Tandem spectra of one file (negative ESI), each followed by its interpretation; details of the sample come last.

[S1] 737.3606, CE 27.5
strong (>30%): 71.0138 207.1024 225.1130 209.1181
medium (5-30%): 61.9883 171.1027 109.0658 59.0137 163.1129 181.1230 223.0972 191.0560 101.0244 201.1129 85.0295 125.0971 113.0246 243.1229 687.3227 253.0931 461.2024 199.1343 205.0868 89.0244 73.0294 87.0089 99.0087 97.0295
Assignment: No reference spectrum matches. No confident formula. Fragments with one fitting formula: 171.1027 C9H15O3-, 163.1129 C11H15O-, 125.0971 C8H13O-, 113.0246 C5H5O3-, 109.0658 C7H9O-, 101.0244 C4H5O3-, 99.0087 C4H3O3-, 97.0295 C5H5O2-, 89.0244 C3H5O3-, 87.0089 C3H3O3-, 85.0295 C4H5O2-, 73.0294 C3H5O2-, 71.0138 C3H3O2-, 59.0137 C2H3O2-.

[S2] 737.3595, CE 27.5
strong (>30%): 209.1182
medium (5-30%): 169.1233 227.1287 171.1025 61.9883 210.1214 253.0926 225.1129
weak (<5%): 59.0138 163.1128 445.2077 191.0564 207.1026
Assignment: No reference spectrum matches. Tentative formulas, best first: C34H57O17- (score 0.84, explains 90%). If C34H57O17-: fragment formulas: 445.2077 C21H33O10-, 253.0926 C9H17O8-, 227.1287 C12H19O4-, 225.1129 C12H17O4-, 209.1182 C12H17O3-, 207.1026 C12H15O3-, 191.0564 C7H11O6-, 171.1025 C9H15O3-, 169.1233 C10H17O2-, 163.1128 C11H15O-, 59.0138 C2H3O2-.

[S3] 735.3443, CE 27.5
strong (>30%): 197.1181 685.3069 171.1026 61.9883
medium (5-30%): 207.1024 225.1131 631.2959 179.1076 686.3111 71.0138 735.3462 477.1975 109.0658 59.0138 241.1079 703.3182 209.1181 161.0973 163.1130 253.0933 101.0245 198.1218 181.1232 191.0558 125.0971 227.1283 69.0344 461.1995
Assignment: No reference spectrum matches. No confident formula. Fragments with one fitting formula: 171.1026 C9H15O3-, 163.1130 C11H15O-, 125.0971 C8H13O-, 109.0658 C7H9O-, 101.0245 C4H5O3-, 71.0138 C3H3O2-, 69.0344 C4H5O-, 59.0138 C2H3O2-.

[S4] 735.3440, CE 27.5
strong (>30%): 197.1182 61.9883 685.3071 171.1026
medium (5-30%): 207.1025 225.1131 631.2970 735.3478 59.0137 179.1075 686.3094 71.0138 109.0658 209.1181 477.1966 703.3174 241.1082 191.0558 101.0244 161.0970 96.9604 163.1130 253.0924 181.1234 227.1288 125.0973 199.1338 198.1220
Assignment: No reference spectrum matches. Tentative formulas, best first: C47H47N2O6- (score 0.10, explains 89%). Fragments with one fitting formula: 171.1026 C9H15O3-, 163.1130 C11H15O-, 161.0970 C11H13O-, 125.0973 C8H13O-, 109.0658 C7H9O-, 101.0244 C4H5O3-, 71.0138 C3H3O2-, 59.0137 C2H3O2-.

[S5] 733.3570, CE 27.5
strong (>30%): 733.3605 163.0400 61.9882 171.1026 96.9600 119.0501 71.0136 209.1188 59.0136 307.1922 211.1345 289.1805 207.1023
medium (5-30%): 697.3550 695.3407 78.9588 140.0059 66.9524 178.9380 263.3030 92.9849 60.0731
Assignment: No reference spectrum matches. No confident formula. Fragments with one fitting formula: 171.1026 C9H15O3-, 119.0501 C8H7O-, 71.0136 C3H3O2-, 59.0136 C2H3O2-.

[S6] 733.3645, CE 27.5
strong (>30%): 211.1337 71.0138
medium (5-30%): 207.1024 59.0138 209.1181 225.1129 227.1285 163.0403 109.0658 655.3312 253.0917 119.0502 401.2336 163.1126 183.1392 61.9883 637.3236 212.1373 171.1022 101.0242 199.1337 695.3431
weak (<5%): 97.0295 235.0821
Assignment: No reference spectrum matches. No confident formula. Fragments with one fitting formula: 109.0658 C7H9O-, 101.0242 C4H5O3-, 71.0138 C3H3O2-, 59.0138 C2H3O2-.

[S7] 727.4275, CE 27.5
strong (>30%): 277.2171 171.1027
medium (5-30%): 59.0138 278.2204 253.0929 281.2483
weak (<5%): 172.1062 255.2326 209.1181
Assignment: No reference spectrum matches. No confident formula. Fragments with one fitting formula: 171.1027 C9H15O3-, 59.0138 C2H3O2-.

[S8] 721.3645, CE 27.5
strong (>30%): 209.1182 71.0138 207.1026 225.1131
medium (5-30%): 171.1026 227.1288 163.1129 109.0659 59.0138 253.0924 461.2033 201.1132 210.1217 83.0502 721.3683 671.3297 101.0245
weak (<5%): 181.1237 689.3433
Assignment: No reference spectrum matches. Tentative formulas, best first: C34H57O16- (score 0.84, explains 87%). If C34H57O16-: fragments: 671.3297 C33H51O14-, 461.2033 C21H33O11-, 253.0924 C9H17O8-, 227.1288 C12H19O4-, 225.1131 C12H17O4-, 209.1182 C12H17O3-, 207.1026 C12H15O3-, 201.1132 C10H17O4-, 181.1237 C11H17O2-, 171.1026 C9H15O3-, 163.1129 C11H15O-, 109.0659 C7H9O-, 101.0245 C4H5O3-, 83.0502 C5H7O-, 71.0138 C3H3O2-, 59.0138 C2H3O2-.

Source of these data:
Source given for the study: Coffea arabica
Mass spectrometer: Q Exactive
Project: Reference metabolome of Coffea arabica, several tissues, redundant spectra removed
